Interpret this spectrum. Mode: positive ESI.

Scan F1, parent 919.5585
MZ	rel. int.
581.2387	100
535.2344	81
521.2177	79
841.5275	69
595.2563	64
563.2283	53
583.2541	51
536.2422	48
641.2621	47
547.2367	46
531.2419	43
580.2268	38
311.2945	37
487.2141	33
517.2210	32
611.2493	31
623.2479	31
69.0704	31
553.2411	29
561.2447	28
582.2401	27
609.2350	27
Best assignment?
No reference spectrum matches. No confident formula. Low-mass fragments fit 69.0704 C5H9+. Retention 562 s.

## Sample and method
Sample origin: Euphorbiaceae
Mass spectrometer: Q-Exactive Plus
Preparation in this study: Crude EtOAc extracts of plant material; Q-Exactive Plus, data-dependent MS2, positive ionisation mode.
Extract: ethyl acetate
Setting: New Caledonia
Method: Q-Exactive Plus, ddMS2, positive mode
Material: plant crude extract
Title: New Caledonian Euphorbiaceae part1
MassIVE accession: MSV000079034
